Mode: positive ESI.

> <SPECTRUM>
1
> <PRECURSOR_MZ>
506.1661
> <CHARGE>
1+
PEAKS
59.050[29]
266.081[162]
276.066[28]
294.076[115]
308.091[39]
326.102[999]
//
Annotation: Likely formula C24H27NO11 ([M+H]+, ion C24H28NO11+). Estimated probability 0.82. tR 4.6 min.
Peaks: m/z 266.081 C16H12NO3+; m/z 294.076 C17H12NO4+; m/z 326.102 C18H16NO5+ loss of C6H12O6

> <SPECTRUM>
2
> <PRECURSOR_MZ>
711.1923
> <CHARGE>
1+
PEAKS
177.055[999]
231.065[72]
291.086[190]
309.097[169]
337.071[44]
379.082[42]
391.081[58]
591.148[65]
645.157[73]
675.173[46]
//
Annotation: Likely formula C35H34O16 ([M+H]+, ion C35H35O16+). This scan alone may not settle the call. Estimated probability 0.79. tR 4.8 min.
Peaks: m/z 177.055 C10H9O3+; m/z 231.065 C13H11O4+; m/z 291.086 C15H15O6+; m/z 309.097 C15H17O7+; m/z 337.071 C19H13O6+; m/z 379.082 C21H15O7+; m/z 391.081 C22H15O7+; m/z 675.173 C35H31O14+ loss of 2 H2O

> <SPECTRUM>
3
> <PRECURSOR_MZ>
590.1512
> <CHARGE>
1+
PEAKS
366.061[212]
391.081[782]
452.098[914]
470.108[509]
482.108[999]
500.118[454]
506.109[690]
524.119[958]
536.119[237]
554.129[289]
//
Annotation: Ranked ion formulas (unconfirmed): C27H28NO14+ (95% of fragment height). If C27H28NO14+: main product ions: 554.129 C27H24NO12+, 536.119 C27H22NO11+, 524.119 C26H22NO11+, 506.109 C26H20NO10+, 500.118 C24H22NO11+, 482.108 C24H20NO10+, 470.108 C23H20NO10+, 452.098 C23H18NO9+, 391.081 C22H15O7+, 366.061 C19H12NO7+. tR 4.8 min.

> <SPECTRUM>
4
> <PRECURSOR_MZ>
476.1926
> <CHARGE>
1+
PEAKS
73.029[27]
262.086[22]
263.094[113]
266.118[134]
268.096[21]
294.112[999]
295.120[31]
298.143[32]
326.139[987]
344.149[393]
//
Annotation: No annotation. tR 4.9 min.

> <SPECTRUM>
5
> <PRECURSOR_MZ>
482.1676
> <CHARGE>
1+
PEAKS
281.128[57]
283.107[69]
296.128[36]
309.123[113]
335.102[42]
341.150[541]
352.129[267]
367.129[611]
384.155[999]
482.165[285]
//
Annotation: Probably not a sample metabolite as such: iron adduct ion, FeC18H36NO10+. Estimated probability 0.64. tR 5.0 min.

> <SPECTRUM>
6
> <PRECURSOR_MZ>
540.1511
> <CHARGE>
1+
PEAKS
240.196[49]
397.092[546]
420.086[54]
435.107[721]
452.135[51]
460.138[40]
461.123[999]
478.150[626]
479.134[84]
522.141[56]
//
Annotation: Ranked ion formulas (unconfirmed): C27H26NO11+ (84% of fragment height). If C27H26NO11+: assigned ions: 522.141 C27H24NO10+, 479.134 C26H23O9+, 478.150 C26H24NO8+, 461.123 C26H21O8+, 452.135 C24H22NO8+, 435.107 C24H19O8+, 397.092 C21H17O8+. tR 5.1 min.

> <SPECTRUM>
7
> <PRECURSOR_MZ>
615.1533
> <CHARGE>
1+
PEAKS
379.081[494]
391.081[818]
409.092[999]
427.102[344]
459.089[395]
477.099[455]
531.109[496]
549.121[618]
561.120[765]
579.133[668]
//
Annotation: Losses from the precursor: 2 H2O to 579.133. Ranked ion formulas (unconfirmed): C31H27N4O8S+ (93% of fragment height). tR 5.1 min.

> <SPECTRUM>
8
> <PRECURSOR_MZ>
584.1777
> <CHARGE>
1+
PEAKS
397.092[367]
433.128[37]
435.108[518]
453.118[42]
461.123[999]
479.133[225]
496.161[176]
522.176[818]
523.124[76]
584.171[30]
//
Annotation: No confident match or formula. tR 5.2 min.

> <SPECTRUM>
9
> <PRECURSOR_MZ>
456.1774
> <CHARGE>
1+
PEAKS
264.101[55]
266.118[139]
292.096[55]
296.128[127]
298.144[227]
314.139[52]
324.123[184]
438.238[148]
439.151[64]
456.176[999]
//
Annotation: Losses from the precursor: NH3 to 439.151. tR 5.2 min.

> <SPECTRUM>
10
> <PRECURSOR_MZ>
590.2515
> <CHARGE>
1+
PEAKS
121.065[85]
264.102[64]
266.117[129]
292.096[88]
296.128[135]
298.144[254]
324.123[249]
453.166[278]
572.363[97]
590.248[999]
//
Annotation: Small ions: 121.065 C8H9O+. tR 5.2 min.

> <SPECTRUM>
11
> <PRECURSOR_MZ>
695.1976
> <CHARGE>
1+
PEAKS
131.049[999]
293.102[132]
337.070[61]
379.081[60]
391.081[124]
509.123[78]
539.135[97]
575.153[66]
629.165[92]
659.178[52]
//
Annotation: Likely formula C35H34O15 ([M+H]+, ion C35H35O15+). Class: Flavonoids. Estimated probability 0.84. tR 5.3 min.
Peaks: m/z 131.049 C9H7O+; m/z 293.102 C15H17O6+; m/z 337.070 C19H13O6+; m/z 379.081 C21H15O7+; m/z 391.081 C22H15O7+; m/z 629.165 C34H29O12+ loss of CH6O3; m/z 659.178 C35H31O13+ loss of 2 H2O
Chance of each structure for C35H34O15 [M+H]+: O=C(C=Cc1ccccc1)OC1C(c2c(O)c(C3OCC(O)C(O)C3O)c(O)c3c(=O)cc(-c4ccc(O)cc4)oc23)OC(CO)C(O)C1O (in silico) 0.08; O=C(C=Cc1ccccc1)OC1C(c2c(O)c(C3OCC(O)C(O)C3O)c3oc(-c4ccc(O)cc4)cc(=O)c3c2O)OC(CO)C(O)C1O (in silico) 0.07; something else 0.85

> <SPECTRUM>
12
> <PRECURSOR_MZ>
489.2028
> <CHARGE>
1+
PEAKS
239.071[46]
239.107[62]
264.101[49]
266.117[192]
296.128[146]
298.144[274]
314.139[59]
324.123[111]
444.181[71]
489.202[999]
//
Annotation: No annotation. tR 5.3 min.

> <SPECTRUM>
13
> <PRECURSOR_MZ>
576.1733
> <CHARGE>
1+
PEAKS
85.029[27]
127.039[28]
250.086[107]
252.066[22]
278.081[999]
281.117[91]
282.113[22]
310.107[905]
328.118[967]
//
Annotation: Tentative composition C28H31KN3O8+. This ion alone may not settle the call. Estimated probability 0.51. tR 5.3 min.
Peaks: m/z 250.086 C16H12NO2+; m/z 278.081 C17H12NO3+; m/z 281.117 C18H17O3+; m/z 310.107 C18H16NO4+; m/z 328.118 C18H18NO5+

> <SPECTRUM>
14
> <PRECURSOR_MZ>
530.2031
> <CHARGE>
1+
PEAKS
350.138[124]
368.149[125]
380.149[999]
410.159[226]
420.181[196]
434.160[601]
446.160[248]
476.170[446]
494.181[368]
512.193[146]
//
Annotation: Tentative composition C27H32NO10+. Estimated probability 0.65. tR 5.4 min.
Peaks: m/z 350.138 C21H20NO4+ loss of C6H12O6; m/z 368.149 C21H22NO5+ loss of C6H10O5; m/z 380.149 C22H22NO5+ loss of C5H10O5; m/z 410.159 C23H24NO6+ loss of C4H8O4; m/z 420.181 C25H26NO5+ loss of C2H6O5; m/z 434.160 C25H24NO6+ loss of C2H8O4; m/z 446.160 C26H24NO6+ loss of CH8O4; m/z 476.170 C27H26NO7+ loss of 3 H2O; m/z 494.181 C27H28NO8+ loss of 2 H2O; m/z 512.193 C27H30NO9+ loss of H2O

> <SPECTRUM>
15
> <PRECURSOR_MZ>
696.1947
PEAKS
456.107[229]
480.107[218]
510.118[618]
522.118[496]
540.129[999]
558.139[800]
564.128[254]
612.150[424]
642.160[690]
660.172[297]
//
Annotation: Ranked ion formulas (unconfirmed): C35H35KN3O10+ (95% of fragment height). tR 5.5 min.

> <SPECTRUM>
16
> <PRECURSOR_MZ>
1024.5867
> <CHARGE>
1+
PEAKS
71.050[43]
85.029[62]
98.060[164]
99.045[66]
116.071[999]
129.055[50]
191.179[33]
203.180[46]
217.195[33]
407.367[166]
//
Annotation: Small ions: 129.055 C6H9O3+, 116.071 C5H10NO2+, 99.045 C5H7O2+, 98.060 C5H8NO+. tR 5.6 min.

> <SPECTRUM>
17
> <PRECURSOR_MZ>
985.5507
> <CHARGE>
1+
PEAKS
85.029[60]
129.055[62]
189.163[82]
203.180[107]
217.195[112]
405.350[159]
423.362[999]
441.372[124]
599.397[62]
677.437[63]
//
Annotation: Tentative composition C54H81O16+. Estimated probability 0.70. tR 5.6 min.
Peaks: m/z 85.029 C4H5O2+; m/z 129.055 C6H9O3+; m/z 189.163 C14H21+; m/z 203.180 C15H23+; m/z 217.195 C16H25+; m/z 423.362 C30H47O+; m/z 441.372 C30H49O2+

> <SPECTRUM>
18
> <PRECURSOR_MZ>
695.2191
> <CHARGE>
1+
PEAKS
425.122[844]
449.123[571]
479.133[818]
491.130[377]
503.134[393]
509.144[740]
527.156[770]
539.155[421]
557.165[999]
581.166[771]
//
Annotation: Tentative composition C32H39O17+. This scan alone may not settle the call. tR 5.7 min.

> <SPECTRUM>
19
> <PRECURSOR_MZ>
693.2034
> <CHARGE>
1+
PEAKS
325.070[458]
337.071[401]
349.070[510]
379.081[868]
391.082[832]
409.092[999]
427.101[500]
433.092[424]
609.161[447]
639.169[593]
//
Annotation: Tentative composition C32H37O17+. Estimated probability 0.60. tR 5.8 min.
Peaks: m/z 325.070 C18H13O6+; m/z 337.071 C19H13O6+; m/z 349.070 C20H13O6+; m/z 379.081 C21H15O7+; m/z 391.082 C22H15O7+; m/z 409.092 C22H17O8+; m/z 609.161 C31H29O13+ loss of CH8O4

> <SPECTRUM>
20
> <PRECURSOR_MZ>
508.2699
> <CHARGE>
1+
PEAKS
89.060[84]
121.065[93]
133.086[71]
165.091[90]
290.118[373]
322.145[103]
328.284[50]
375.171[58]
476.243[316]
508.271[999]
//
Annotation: Small ions: 165.091 C10H13O2+, 133.086 C6H13O3+, 121.065 C8H9O+. Often a marker: 133.086 (polyethylene glycol unit); isomers are possible. Ranked ion formulas (unconfirmed): C25H43NNaO6S+ (73% of fragment height). tR 6.0 min.

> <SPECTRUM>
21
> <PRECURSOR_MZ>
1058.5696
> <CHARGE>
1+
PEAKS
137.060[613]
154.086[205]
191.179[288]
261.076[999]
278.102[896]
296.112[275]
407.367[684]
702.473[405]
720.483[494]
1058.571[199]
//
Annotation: Small ions: 154.086 C8H12NO2+. tR 6.0 min.

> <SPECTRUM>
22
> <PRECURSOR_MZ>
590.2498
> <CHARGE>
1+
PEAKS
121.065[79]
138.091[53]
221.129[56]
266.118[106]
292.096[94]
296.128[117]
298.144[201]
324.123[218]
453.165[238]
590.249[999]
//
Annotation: Small ions: 121.065 C8H9O+. tR 6.0 min.

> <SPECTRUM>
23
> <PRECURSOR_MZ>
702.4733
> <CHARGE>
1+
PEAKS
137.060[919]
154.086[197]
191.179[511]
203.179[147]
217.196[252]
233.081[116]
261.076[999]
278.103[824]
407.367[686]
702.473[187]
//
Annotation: Tentative composition C44H64NO6+. This ion alone may not settle the call. Estimated probability 0.57. tR 6.0 min.
Peaks: m/z 137.060 C8H9O2+; m/z 154.086 C8H12NO2+; m/z 191.179 C14H23+; m/z 203.179 C15H23+; m/z 217.196 C16H25+; m/z 233.081 C13H13O4+; m/z 261.076 C14H13O5+; m/z 278.103 C14H16NO5+; m/z 407.367 C30H47+; m/z 702.473 C44H64NO6+ precursor

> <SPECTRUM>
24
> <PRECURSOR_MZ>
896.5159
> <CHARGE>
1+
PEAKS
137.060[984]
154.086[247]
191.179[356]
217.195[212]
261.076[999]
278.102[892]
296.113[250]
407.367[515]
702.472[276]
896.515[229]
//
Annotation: Small ions: 154.086 C8H12NO2+, 137.060 C8H9O2+. tR 6.0 min.

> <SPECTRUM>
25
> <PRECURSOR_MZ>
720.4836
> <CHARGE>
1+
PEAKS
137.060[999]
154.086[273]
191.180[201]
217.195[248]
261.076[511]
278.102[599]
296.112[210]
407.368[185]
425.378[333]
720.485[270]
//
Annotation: Tentative composition C44H66NO7+. Estimated probability 0.76. tR 6.0 min.
Peaks: m/z 137.060 C8H9O2+; m/z 154.086 C8H12NO2+; m/z 191.180 C14H23+; m/z 217.195 C16H25+; m/z 261.076 C14H13O5+; m/z 278.102 C14H16NO5+; m/z 407.368 C30H47+; m/z 425.378 C30H49O+; m/z 720.485 C44H66NO7+ precursor

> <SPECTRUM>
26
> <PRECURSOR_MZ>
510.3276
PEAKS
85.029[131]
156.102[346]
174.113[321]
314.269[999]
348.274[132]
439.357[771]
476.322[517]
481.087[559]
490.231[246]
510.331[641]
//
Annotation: Small ions: 174.113 C8H16NO3+, 156.102 C8H14NO2+, 85.029 C4H5O2+. tR 6.1 min.

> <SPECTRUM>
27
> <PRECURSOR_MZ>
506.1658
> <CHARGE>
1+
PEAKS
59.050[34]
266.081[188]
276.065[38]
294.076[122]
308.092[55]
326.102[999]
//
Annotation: Likely formula C24H27NO11 ([M+H]+, ion C24H28NO11+). Estimated probability 0.82. tR 6.1 min.
Peaks: m/z 266.081 C16H12NO3+; m/z 294.076 C17H12NO4+; m/z 308.092 C18H14NO4+ loss of C6H14O7; m/z 326.102 C18H16NO5+ loss of C6H12O6

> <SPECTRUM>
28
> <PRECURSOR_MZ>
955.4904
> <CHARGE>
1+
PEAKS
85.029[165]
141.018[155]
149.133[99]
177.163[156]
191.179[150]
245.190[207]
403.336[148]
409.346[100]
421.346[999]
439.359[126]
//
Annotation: Tentative composition C48H75O19+. This ion alone may not settle the call. Estimated probability 0.79. tR 6.2 min.
Peaks: m/z 85.029 C4H5O2+; m/z 141.018 C6H5O4+; m/z 149.133 C11H17+; m/z 177.163 C13H21+; m/z 191.179 C14H23+; m/z 245.190 C17H25O+; m/z 403.336 C30H43+; m/z 409.346 C29H45O+; m/z 421.346 C30H45O+; m/z 439.359 C30H47O2+

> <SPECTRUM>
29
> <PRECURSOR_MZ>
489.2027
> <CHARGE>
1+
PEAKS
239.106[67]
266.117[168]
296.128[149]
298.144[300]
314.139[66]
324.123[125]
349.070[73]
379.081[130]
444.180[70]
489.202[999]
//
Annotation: Ranked ion formulas (unconfirmed): C28H29N2O6+ (77% of fragment height). tR 6.3 min.

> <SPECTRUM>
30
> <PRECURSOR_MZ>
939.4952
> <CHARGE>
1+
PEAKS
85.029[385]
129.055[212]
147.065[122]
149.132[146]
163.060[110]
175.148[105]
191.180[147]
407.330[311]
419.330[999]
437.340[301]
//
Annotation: Tentative composition C48H75O18+. Estimated probability 0.58. tR 6.3 min.
Peaks: m/z 85.029 C4H5O2+; m/z 129.055 C6H9O3+; m/z 147.065 C6H11O4+; m/z 149.132 C11H17+; m/z 163.060 C6H11O5+; m/z 175.148 C13H19+; m/z 191.180 C14H23+; m/z 419.330 C30H43O+

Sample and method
Sample origin: Erythrina herbacea
MS platform: Orbitrap Fusion
Sample: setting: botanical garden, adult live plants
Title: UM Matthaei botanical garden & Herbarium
